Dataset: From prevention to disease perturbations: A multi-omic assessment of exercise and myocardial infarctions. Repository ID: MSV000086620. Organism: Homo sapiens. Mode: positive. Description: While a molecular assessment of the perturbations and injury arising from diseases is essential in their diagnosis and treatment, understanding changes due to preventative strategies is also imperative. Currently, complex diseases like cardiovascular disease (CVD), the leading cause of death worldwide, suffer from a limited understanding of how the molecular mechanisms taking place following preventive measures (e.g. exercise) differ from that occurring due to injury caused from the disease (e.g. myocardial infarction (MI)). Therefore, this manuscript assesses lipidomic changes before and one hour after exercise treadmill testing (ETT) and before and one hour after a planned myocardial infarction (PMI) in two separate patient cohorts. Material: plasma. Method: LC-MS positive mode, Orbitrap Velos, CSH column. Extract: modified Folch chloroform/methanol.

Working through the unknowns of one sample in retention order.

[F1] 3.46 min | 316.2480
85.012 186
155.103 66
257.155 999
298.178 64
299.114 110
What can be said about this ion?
Best ion formula, uncertain: C17H34NO4+. A better scan would help confirm this. Some main peaks are unassigned, so the spectrum may be mixed.

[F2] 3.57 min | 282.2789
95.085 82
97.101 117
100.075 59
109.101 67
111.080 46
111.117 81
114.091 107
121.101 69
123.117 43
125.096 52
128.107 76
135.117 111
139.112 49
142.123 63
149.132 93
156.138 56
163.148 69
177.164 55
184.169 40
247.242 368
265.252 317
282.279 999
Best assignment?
A weak lead: FA 18:1 amide, C18H35NO, [M+H]+. Confidence 0.61.
Peak assignments: m/z 95.085 C7H11+; m/z 97.101 C7H13+; m/z 100.075 C5H10NO+; m/z 109.101 C8H13+; m/z 111.080 C7H11O+; m/z 111.117 C8H15+; m/z 114.091 C6H12NO+; m/z 121.101 C9H13+; m/z 123.117 C9H15+; m/z 125.096 C8H13O+; m/z 128.107 C7H14NO+; m/z 135.117 C10H15+; m/z 139.112 C9H15O+; m/z 142.123 C8H16NO+; m/z 149.132 C11H17+; m/z 156.138 C9H18NO+; m/z 184.169 C11H22NO+ (C7H14 lost); m/z 247.242 C18H31+ (H2O + NH3 lost); m/z 265.252 C18H33O+ (NH3 lost); m/z 282.279 C18H36NO+ (precursor)

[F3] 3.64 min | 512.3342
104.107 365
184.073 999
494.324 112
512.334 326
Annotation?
A weak lead: LPC 16:0;O, C24H50NO8P, [M+H]+. Confidence 0.99.
Peak assignments: m/z 104.107 C5H14NO+; m/z 184.073 C5H15NO4P+; m/z 494.324 C24H49NO7P+ (H2O lost); m/z 512.334 C24H51NO8P+ (precursor)

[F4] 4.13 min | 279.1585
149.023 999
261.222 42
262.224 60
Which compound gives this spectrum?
Ion C16H23O4+, likely [M+H]+ of C16H22O4; structure open. Likely class: Benzene and substituted derivatives. Confidence 0.98.
Candidates for C16H22O4 [M+H]+, with the chance of each: Dibutyl phthalate, CCCCOC(=O)c1ccccc1C(=O)OCCCC: 30%; Diisobutyl phthalate, CC(C)COC(=O)c1ccccc1C(=O)OCC(C)C: 7%; MEHP, CCCCC(CC)COC(=O)c1ccccc1C(=O)O: 5%; something else: 58%
Peak assignments: m/z 149.023 C8H5O3+

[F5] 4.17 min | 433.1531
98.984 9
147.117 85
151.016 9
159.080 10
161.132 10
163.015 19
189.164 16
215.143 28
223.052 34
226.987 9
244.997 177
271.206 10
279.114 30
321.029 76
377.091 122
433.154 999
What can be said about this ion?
Mass differences fit C4H8 to 377.091. By mass alone: 161.132 C12H17+, 147.117 C11H15+. Candidate ion formulas, none certain: C19H31O7P2+ 0.39; C24H27NaO4P+ 0.10.

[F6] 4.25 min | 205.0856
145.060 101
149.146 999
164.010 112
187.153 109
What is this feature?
Best ion formula, uncertain: C12H13O3+. A better scan would help confirm this. Some main peaks are unassigned, so the spectrum may be mixed.

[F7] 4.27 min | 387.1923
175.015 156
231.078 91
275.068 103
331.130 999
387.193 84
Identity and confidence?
Mass differences fit C4H8 to 331.130. Candidate ion formulas, none certain: C19H32O6P+ 0.56; C24H28NaO3+ 0.08. If C19H32O6P+: peaks explained: 331.130 C15H24O6P+, 275.068 C11H16O6P+, 231.078 C10H16O4P+, 175.015 C6H8O4P+.

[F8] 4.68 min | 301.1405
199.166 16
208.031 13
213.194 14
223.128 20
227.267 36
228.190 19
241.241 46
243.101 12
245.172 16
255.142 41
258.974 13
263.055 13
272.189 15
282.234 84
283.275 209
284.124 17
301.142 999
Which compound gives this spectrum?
Ion formula C16H22NaO4+; adduct and structure open. This ion alone may not settle the call.

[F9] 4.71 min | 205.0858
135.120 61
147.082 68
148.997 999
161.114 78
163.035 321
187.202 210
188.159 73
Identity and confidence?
Best ion formula, uncertain: C12H13O3+. A better scan would help confirm this. Some main peaks are unassigned, so the spectrum may be mixed.

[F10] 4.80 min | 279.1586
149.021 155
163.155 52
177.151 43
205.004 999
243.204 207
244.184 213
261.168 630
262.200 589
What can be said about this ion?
Ion formula C16H23O4+; adduct and structure open. A better scan would help confirm this. Some main peaks are unassigned, so the spectrum may be mixed.

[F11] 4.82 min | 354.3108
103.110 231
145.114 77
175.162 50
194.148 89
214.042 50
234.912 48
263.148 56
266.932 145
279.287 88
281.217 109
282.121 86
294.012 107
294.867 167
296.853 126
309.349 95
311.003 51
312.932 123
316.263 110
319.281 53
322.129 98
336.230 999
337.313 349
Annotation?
Best ion formula, uncertain: C20H40N3O2+. A better scan would help confirm this. Some main peaks are unassigned, so the spectrum may be mixed.

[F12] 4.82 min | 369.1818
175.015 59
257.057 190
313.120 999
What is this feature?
Mass differences fit C4H8 to 313.120. Candidate ion formulas, none certain: C19H30O5P+ 0.70; C24H26NaO2+ 0.11. The first would be C19H29O5P as [M+H]+. If C19H30O5P+: assigned ions: 313.120 C15H22O5P+, 257.057 C11H14O5P+, 175.015 C6H8O4P+.

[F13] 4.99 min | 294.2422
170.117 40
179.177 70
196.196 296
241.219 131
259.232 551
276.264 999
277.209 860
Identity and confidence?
Ion formula C18H32NO2+; adduct and structure open. A better scan would help confirm this. Some main peaks are unassigned, so the spectrum may be mixed.

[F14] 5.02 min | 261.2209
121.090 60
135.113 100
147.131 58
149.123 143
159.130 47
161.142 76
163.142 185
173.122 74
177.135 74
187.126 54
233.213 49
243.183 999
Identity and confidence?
Best ion formula, uncertain: C18H29O+. A better scan would help confirm this. Some main peaks are unassigned, so the spectrum may be mixed.

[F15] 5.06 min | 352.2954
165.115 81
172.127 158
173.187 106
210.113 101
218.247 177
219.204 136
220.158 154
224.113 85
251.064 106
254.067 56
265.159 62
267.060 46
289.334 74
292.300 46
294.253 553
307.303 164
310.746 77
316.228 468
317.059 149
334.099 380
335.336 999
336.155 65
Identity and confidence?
Ion formula C20H38N3O2+; adduct and structure open. A better scan would help confirm this. Some main peaks are unassigned, so the spectrum may be mixed.

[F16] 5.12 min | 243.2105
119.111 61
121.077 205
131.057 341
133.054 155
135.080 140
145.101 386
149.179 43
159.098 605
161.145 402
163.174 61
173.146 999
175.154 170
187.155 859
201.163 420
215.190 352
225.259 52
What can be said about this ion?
By mass alone: 145.101 C11H13+.

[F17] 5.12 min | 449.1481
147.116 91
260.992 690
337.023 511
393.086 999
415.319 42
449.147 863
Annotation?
Mass differences fit C4H8 to 393.086. By mass alone: 147.116 C11H15+. Candidate ion formulas, none certain: C20H25N4O6S+ 0.40.

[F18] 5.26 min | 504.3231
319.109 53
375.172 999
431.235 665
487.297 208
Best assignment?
Best ion formula, uncertain: C29H47NO4P+. Confidence 0.59.
Candidates for C29H43O4P [M+NH4]+, with the chance of each: CC(C)(C)c1cc2c(c(C(C)(C)C)c1)OP(=O)(O)Oc1c(cc(C(C)(C)C)cc1C(C)(C)C)C2: 47%; something else: 53%
Peak assignments: m/z 319.109 C17H20O4P+; m/z 375.172 C21H28O4P+; m/z 431.235 C25H36O4P+ (C4H11N lost); m/z 487.297 C29H44O4P+ (NH3 lost)

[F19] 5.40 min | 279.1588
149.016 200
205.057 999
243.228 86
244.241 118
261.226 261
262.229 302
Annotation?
Ion formula C16H23O4+; adduct and structure open. A better scan would help confirm this. Some main peaks are unassigned, so the spectrum may be mixed.

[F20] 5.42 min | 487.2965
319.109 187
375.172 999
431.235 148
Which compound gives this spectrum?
[M+H]+ of C29H43O4P; best candidate, uncertain: CC(C)(C)c1cc2c(c(C(C)(C)C)c1)OP(=O)(O)Oc1c(cc(C(C)(C)C)cc1C(C)(C)C)C2. Likely class: Organic phosphoric acids and derivatives. Confidence 0.54.
Candidates for C29H43O4P [M+H]+, with the chance of each: CC(C)(C)c1cc2c(c(C(C)(C)C)c1)OP(=O)(O)Oc1c(cc(C(C)(C)C)cc1C(C)(C)C)C2: 54%; CC(C)(C)c1ccc2c(C(C)(C)C)c1Cc1c(C(C)(C)C)ccc(c1C(C)(C)C)OP(=O)(O)O2: 4%; COP1(=O)Oc2c(cc(C(C)(C)C)cc2C(C)(C)C)-c2cc(C(C)(C)C)cc(C(C)(C)C)c2O1: 4%; CC(C)(C)c1cc2c(c(C(C)(C)C)c1)Cc1c(cc(C(C)(C)C)cc1C(C)(C)C)OP(=O)(O)O2: 4%; something else: 34%
Peak assignments: m/z 319.109 C17H20O4P+; m/z 375.172 C21H28O4P+; m/z 431.235 C25H36O4P+ (C4H8 lost)

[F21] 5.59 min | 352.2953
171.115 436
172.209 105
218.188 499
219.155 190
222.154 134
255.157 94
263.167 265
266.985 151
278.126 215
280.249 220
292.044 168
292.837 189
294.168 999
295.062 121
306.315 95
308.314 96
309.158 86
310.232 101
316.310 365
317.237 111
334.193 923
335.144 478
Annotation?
Best ion formula, uncertain: C20H38N3O2+. A better scan would help confirm this. Some main peaks are unassigned, so the spectrum may be mixed.

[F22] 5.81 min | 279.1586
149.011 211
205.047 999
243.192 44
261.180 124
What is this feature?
Ion formula C16H23O4+; adduct and structure open. A better scan would help confirm this. Some main peaks are unassigned, so the spectrum may be mixed.
